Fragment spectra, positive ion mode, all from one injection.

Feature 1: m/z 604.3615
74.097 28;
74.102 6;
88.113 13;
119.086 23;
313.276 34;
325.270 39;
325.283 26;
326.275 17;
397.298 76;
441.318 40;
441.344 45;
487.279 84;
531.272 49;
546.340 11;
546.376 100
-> By mass alone: 119.086 C9H11+, 88.113 C5H14N+, 74.097 C4H12N+. It comes off at 172 s.

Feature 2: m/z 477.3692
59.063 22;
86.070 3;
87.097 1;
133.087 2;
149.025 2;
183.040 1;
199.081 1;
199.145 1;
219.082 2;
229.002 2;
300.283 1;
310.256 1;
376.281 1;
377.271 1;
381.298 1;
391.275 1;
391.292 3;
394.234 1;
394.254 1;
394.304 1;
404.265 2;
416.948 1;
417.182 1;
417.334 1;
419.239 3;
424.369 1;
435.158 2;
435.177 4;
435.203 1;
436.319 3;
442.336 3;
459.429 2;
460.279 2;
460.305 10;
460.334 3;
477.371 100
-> Mass differences fit H2O + NH3 to 442.336. By mass alone: 86.070 C3H8N3+. It comes off at 260 s.

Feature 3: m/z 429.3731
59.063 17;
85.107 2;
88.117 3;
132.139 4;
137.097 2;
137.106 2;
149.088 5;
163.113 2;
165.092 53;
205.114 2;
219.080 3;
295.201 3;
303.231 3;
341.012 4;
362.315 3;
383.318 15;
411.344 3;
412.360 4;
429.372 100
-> By mass alone: 165.092 C10H13O2+, 132.139 C7H18NO+. It comes off at 217 s.

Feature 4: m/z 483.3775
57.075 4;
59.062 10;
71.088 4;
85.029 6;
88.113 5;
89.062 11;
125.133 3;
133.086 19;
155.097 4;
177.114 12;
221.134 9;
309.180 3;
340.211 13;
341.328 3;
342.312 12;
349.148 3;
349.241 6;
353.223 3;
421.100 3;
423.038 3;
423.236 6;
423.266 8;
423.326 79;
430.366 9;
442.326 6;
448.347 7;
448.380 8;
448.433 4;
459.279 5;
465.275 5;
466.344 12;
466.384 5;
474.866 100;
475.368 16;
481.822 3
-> By mass alone: 133.086 C6H13O3+, 88.113 C5H14N+, 85.029 C4H5O2+. Commonly read as 133.086 (polyethylene glycol unit), though other structures fit. It comes off at 224 s.

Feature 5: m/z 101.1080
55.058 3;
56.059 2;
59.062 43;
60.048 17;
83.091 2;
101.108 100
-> Composition C5H13N2+; not identified further. A better scan would help confirm this. It comes off at 170 s.

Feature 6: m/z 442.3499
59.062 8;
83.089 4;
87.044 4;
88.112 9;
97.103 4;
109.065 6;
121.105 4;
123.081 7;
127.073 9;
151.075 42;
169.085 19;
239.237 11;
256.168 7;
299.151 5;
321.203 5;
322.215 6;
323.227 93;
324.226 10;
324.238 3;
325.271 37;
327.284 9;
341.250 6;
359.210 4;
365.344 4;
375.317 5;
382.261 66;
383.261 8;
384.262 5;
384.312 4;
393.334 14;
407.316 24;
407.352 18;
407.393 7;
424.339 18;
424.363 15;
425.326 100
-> Mass differences fit NH3 to 425.326, H2O to 424.339. By mass alone: 123.081 C8H11O+, 88.112 C5H14N+. It comes off at 199 s.

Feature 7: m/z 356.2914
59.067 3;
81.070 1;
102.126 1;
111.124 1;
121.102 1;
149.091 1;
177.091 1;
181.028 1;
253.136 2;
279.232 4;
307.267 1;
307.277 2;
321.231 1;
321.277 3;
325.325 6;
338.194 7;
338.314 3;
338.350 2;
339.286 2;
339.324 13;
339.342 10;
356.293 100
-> By mass alone: 121.102 C9H13+, 81.070 C6H9+. It comes off at 196 s.

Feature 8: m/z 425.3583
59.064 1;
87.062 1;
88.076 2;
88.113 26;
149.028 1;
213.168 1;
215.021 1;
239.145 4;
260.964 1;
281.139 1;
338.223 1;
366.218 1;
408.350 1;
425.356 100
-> By mass alone: 88.113 C5H14N+, 88.076 C4H10NO+. It comes off at 267 s.

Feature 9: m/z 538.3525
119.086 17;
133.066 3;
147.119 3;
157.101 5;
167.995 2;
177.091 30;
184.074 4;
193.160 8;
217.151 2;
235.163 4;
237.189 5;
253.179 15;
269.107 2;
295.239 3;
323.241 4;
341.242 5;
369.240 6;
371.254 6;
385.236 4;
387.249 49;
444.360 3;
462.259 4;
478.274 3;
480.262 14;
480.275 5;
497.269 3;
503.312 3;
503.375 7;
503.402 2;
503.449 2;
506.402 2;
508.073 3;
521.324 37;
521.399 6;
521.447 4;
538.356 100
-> By mass alone: 157.101 C12H13+, 119.086 C9H11+. It comes off at 218 s.

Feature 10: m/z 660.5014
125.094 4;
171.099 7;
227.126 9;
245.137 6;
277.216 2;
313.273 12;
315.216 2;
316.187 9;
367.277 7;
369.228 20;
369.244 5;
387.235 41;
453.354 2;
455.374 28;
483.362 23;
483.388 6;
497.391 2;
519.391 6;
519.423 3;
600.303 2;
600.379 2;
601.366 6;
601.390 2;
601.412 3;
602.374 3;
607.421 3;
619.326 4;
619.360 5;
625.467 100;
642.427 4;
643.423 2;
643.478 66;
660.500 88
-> Mass differences fit NH3 to 643.478, H2O + NH3 to 625.467. It comes off at 190 s.

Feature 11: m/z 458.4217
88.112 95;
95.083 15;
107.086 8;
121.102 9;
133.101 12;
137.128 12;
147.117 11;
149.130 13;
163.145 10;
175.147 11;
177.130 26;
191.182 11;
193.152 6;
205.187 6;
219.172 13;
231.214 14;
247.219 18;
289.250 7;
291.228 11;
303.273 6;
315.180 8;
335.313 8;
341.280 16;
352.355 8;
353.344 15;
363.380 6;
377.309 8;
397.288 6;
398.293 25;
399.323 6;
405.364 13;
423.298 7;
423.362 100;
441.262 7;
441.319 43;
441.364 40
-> By mass alone: 147.117 C11H15+, 133.101 C10H13+, 121.102 C9H13+, 107.086 C8H11+, 88.112 C5H14N+. It comes off at 251 s.

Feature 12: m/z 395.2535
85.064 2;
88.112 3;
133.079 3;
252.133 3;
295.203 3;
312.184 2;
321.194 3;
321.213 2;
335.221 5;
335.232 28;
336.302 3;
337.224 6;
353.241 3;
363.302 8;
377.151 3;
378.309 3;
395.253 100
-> Mass differences fit C2H4O2 to 335.232. By mass alone: 88.112 C5H14N+. Formula candidates: C21H35N2O5+ 0.14. It comes off at 173 s.

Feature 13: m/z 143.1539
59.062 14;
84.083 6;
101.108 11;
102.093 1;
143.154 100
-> C8H19N2+; most likely C8H18N2 as [M+H]+. No structure assigned. It comes off at 173 s.

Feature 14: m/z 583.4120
59.063 2;
184.073 2;
219.174 3;
261.123 4 "C14H17N2O3+";
305.289 11;
366.239 5;
376.319 28;
413.275 3;
453.352 100 "C26H49N2O2S+";
523.376 3;
565.405 47 "C32H57N2O4S+ (loss of H2O)";
566.415 6
-> Ion formula probably C32H59N2O5S+. It comes off at 255 s.

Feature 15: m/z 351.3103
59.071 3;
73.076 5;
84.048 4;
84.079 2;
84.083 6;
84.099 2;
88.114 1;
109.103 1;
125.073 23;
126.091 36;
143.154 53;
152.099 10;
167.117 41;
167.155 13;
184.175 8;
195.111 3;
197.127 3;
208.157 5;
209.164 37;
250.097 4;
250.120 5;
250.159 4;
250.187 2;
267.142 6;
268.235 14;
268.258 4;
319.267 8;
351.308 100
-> By mass alone: 167.155 C10H19N2+, 143.154 C8H19N2+, 73.076 C3H9N2+. Formula candidates: C20H39N4O+ 0.09. It comes off at 172 s.

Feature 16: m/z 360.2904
91.053 4 "C7H7+";
105.034 5 "C7H5O+";
105.071 3 "C8H9+";
107.086 3 "C8H11+";
117.069 5;
119.085 6 "C9H11+";
121.103 5;
129.070 3 "C10H9+";
131.086 7 "C10H11+";
133.101 6 "C10H13+";
135.117 3 "C10H15+";
145.103 6;
147.116 5 "C11H15+";
149.097 3 "C10H13O+";
149.130 3;
157.102 4 "C12H13+";
159.115 6;
161.132 5 "C12H17+";
163.075 22 "C10H11O2+";
169.101 4 "C13H13+";
171.118 3;
173.134 4 "C13H17+";
175.150 3;
183.115 3;
185.134 3 "C14H17+";
189.127 4 "C13H17O+";
201.130 3;
201.163 4 "C15H21+";
215.176 3;
269.225 5 "C20H29+ (loss of C3H9NO2)";
301.142 8;
302.142 3;
311.238 4 "C22H31O+ (loss of CH7NO)";
343.155 7;
343.264 10 "C23H35O2+ (loss of NH3)";
360.290 100 "C23H38NO2+ precursor"
-> Composition C23H38NO2+; not identified further. A better scan would help confirm this. It comes off at 226 s.

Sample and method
Species: Mus musculus
Method: QTOF positive mode
Material: liver
Genotype: wild type
Medium: high fat diet for 10 weeks
Project: Metabolomics Workbench ST000683 - GNPS - Untargeted Lipidomics for hepatic lipid profile wild type versus knockout
